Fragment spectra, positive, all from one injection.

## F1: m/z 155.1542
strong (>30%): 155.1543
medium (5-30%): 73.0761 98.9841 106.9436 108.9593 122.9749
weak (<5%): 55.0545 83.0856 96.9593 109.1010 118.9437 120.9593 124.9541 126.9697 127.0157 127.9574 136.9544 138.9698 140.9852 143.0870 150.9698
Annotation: Tentative composition C9H19N2+. This spectrum alone may not be enough to confirm it. RT = 22.4 min

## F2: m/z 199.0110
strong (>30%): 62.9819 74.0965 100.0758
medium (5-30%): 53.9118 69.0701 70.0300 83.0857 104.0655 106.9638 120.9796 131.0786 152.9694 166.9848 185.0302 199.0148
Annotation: Reads as inorganic or metal-containing ion. (p = 0.80). RT = 22.6 min

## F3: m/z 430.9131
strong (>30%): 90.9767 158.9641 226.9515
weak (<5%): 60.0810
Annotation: Reads as inorganic or metal-containing ion. (p = 0.80). RT = 22.3 min

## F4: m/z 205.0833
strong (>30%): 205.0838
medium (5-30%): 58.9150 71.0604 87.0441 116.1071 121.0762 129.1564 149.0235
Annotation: By mass alone: 87.0441 C4H7O2+, 71.0604 C3H7N2+. RT = 22.5 min

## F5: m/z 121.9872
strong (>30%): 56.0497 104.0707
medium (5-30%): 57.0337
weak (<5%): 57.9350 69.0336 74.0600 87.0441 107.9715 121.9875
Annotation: Reads as inorganic or metal-containing ion. A better scan would help confirm this. (p = 0.71). RT = 22.5 min

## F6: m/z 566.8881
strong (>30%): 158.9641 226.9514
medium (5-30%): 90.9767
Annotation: Reads as inorganic or metal-containing ion. (p = 0.80). RT = 22.5 min

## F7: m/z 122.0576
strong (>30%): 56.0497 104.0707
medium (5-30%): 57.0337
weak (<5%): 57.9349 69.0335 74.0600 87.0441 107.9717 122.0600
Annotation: Tentative composition C7H8NO+. RT = 22.6 min

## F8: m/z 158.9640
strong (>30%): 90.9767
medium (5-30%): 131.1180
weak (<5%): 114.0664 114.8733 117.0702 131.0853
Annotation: Reads as inorganic or metal-containing ion. A better scan would help confirm this. (p = 0.78). RT = 22.6 min

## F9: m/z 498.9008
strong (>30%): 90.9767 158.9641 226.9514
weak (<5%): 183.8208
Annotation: Reads as salt cluster ion (C7H3O10F6Na6+). (p = 0.96). RT = 22.4 min

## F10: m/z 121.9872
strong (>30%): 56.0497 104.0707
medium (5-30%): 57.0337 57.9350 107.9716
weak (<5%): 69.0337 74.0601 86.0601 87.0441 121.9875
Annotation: Reads as inorganic or metal-containing ion. A better scan would help confirm this. (p = 0.74). RT = 22.3 min

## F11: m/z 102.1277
strong (>30%): 102.1277 [C6H16N+ (precursor)]
medium (5-30%): 58.0652 [C3H8N+ (C3H8 lost)] 74.0964 [C4H12N+ (C2H4 lost)]
weak (<5%): 56.0496 57.0700 [C4H9+ (C2H7N lost)] 72.0808 [C4H10N+ (C2H6 lost)] 74.0600 85.0283
Annotation: Likely Triethylamine, CCN(CC)CC (C6H15N, [M+H]+). (p = 0.76). RT = 22.4 min.
Candidates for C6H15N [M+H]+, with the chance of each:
- Triethylamine, CCN(CC)CC: 76%
- other: 24%

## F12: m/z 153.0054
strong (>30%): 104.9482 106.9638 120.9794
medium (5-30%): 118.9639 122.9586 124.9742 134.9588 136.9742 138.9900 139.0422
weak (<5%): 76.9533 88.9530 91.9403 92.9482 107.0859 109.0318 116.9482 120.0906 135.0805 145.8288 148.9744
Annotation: Reads as inorganic or metal-containing ion. (p = 0.80). RT = 22.4 min

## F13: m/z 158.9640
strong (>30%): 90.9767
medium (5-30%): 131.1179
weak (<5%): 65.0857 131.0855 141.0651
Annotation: Reads as inorganic or metal-containing ion. A better scan would help confirm this. (p = 0.78). RT = 22.4 min

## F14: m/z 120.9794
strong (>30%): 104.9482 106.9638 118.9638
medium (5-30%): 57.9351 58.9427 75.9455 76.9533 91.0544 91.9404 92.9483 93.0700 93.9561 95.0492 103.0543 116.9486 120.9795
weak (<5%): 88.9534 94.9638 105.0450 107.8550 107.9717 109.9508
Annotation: Reads as inorganic or metal-containing ion. (p = 0.80). RT = 22.5 min

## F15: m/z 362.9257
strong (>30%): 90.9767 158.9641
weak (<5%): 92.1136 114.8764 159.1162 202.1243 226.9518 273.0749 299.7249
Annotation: Reads as salt cluster ion (C5H5O10Na6+). (p = 0.94). RT = 22.5 min

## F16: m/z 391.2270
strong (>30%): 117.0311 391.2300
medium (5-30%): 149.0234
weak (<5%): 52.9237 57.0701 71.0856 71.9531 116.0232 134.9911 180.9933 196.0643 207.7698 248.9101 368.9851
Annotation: By mass alone: 71.0856 C5H11+, 57.0701 C4H9+. RT = 22.5 min

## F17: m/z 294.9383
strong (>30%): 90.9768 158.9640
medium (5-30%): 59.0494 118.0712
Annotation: Reads as inorganic or metal-containing ion. (p = 0.65). RT = 22.5 min

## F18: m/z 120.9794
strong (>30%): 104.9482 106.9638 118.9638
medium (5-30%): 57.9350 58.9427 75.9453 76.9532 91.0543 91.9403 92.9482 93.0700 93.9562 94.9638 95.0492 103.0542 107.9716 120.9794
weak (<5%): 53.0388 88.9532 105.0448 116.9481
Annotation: Reads as inorganic or metal-containing ion. (p = 0.80). RT = 22.4 min

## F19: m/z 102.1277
strong (>30%): 102.1278 [C6H16N+ (precursor)]
medium (5-30%): 58.0653 [C3H8N+ (C3H8 lost)] 74.0965 [C4H12N+ (C2H4 lost)]
weak (<5%): 72.0808 [C4H10N+ (C2H6 lost)] 74.0601
Annotation: Likely Triethylamine, CCN(CC)CC (C6H15N, [M+H]+). (p = 0.76). RT = 22.6 min.
Candidates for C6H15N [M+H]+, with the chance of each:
- Triethylamine, CCN(CC)CC: 76%
- other: 24%

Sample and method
Acquired on: Q Exactive HF
Method: LC-HRMS Q Exactive HF, positive mode
Material: river surface water
Setting: river, Luxembourg monitoring
Extract: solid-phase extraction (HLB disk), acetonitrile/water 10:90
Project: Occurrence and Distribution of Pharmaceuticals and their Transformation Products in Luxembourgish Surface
